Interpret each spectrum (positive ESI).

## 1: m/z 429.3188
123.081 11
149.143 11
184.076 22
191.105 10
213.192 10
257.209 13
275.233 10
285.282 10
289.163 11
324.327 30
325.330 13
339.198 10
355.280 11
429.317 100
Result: Formula: undetermined. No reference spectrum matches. Retention 467 s.

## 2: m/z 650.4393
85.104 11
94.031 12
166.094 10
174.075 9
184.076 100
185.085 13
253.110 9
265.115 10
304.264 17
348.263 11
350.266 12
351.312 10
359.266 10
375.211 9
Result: Probably PC 25:1;O, C33H64NO9P, as [M+H]+. Retention 474 s.
Peaks:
  304.264: C20H34NO+
  185.085: C12H11NO+•
  184.076: C12H10NO+
  174.075: C7H12NO4+

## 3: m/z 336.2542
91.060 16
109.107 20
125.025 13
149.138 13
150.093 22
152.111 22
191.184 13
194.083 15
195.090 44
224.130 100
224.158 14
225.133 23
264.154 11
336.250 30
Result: Ion formula probably C20H34NO3+. Much of the strong signal is not assigned to this ion. Retention 507 s.

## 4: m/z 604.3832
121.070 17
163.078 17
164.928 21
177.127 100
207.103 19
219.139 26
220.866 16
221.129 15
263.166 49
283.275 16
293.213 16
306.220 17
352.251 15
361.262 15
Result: [M+NH4]+ of C34H50O8; best candidate, uncertain: Cc1cc(CCC(=O)OCCOCCOCCOC(=O)CCc2cc(C)c(O)c(C(C)(C)C)c2)cc(C(C)(C)C)c1O. Retention 507 s.
Structure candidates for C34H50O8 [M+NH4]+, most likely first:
  Cc1cc(CCC(=O)OCCOCCOCCOC(=O)CCc2cc(C)c(O)c(C(C)(C)C)c2)cc(C(C)(C)C)c1O (52%)
  something else (48%)
Peaks:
  361.262: C22H35NO3+•
  306.220: C22H28N+
  293.213: C21H27N+•
  263.166: C16H23O3+
  219.139: C14H19O2+
  207.103: C12H15O3+
  177.127: C12H17O+

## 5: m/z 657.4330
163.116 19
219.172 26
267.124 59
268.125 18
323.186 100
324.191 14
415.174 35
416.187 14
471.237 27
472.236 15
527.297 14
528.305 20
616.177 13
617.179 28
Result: [M+H]+ of C39H60O8; best candidate, uncertain: CC(C)(C)c1cc(CCC(=O)OCC(CO)(CO)COC(=O)CCc2cc(C(C)(C)C)c(O)c(C(C)(C)C)c2)cc(C(C)(C)C)c1O. Likely class: Benzene and substituted derivatives. A better scan would help confirm this. Retention 518 s.
Structure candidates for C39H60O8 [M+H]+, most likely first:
  CC(C)(C)c1cc(CCC(=O)OCC(CO)(CO)COC(=O)CCc2cc(C(C)(C)C)c(O)c(C(C)(C)C)c2)cc(C(C)(C)C)c1O (57%)
  CC(C)(C)c1cc(CCC(=O)OCC(C)(COC(=O)CCc2cc(C(C)(C)C)c(O)c(C(C)(C)C)c2)C(O)O)cc(C(C)(C)C)c1O (5%)
  something else (38%)
Peaks:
  528.305: C31H44O7+•
  527.297: C31H43O7+
  471.237: C27H35O7+
  415.174: C23H27O7+
  323.186: C18H27O5+
  267.124: C14H19O5+

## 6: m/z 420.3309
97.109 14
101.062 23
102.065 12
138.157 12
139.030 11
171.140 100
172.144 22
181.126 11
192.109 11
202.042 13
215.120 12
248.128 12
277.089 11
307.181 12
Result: Formula: undetermined. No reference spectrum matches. Retention 522 s.

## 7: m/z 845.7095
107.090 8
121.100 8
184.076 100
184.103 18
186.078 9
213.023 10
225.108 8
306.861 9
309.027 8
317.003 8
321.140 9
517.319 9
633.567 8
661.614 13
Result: Probably PC O-40:2, C48H94NO7P, as [M+NH4]+. Retention 537 s.
Peaks:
  661.614: C43H81O4+
  184.076: C12H10NO+
  121.100: C9H13+

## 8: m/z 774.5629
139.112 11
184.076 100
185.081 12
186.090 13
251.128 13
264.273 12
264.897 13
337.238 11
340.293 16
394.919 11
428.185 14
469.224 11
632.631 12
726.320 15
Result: Ion C42H81NO9P+, likely [M+H]+ of C42H80NO9P; structure open. Retention 577 s.
Peaks:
  337.238: C20H33O4+
  251.128: C14H19O4+
  186.090: C5H17NO4P+
  184.076: C12H10NO+
  139.112: C9H15O+

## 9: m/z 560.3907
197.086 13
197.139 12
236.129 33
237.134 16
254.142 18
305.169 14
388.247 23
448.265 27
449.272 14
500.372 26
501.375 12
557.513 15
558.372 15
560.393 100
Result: Ion formula probably C31H55NNaO6+. A better scan would help confirm this. Retention 591 s.

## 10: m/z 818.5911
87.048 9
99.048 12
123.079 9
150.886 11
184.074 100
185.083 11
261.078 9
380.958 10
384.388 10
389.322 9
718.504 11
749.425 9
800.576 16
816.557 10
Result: Tentatively the lipid PC 36:2;O2 (C44H84NO10P, [M+H]+). Retention 612 s.
Peaks:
  800.576: C44H83NO9P+ (loss of H2O)
  718.504: C38H73NO9P+
  389.322: C29H41+
  185.083: C12H11NO+•
  184.074: C5H15NO4P+

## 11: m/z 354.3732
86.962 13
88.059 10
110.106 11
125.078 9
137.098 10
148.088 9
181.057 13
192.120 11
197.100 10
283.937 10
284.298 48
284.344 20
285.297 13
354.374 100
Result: Composition C23H48NO+; not identified further. A better scan would help confirm this. Retention 624 s.

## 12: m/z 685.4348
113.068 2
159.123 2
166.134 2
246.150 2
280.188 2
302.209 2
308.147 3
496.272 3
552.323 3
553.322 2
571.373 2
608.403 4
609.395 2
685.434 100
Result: Ion formula probably C42H63NaO4P+. Another ion of the same compound would help confirm this. Retention 630 s.

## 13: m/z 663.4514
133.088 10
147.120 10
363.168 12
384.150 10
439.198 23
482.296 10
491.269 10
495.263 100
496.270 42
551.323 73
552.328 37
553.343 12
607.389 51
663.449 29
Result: Composition C42H64O4P+; not identified further. A better scan would help confirm this. Retention 631 s.

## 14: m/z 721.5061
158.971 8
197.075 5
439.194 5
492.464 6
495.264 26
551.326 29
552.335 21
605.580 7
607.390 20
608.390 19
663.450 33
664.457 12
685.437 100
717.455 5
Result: Ion formula probably C44H70N2O4P+. Another ion of the same compound would help confirm this. Retention 637 s.

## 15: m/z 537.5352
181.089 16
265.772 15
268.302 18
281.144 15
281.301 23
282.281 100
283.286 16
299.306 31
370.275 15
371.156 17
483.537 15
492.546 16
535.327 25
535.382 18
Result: Ion formula probably C34H69N2O2+. Much of the strong signal is not assigned to this ion. Retention 660 s.

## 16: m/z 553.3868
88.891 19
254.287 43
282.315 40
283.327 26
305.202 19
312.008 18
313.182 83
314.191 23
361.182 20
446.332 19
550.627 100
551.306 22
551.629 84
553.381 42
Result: Ion formula probably C33H54NaO5+. A better scan would help confirm this. Much of the strong signal is not assigned to this ion. Retention 669 s.

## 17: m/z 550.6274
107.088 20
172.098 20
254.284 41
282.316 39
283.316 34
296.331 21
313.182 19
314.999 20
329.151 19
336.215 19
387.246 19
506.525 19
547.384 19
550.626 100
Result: Ion formula probably C38H80N+. Much of the strong signal is not assigned to this ion. Retention 675 s.

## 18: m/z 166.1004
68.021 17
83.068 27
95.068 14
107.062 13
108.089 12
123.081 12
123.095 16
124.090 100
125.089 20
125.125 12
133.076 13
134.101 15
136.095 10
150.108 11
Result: Neutral losses: C2H2O to 124.090, HNCO to 123.095. Formula: undetermined. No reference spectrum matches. Retention 732 s.

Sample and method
Species: Mus musculus
MS platform: maXis
Extract: methanol-water (1:1)
Genotype: germ free
Method: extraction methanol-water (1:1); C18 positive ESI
Health: healthy
Sex: female
Dataset: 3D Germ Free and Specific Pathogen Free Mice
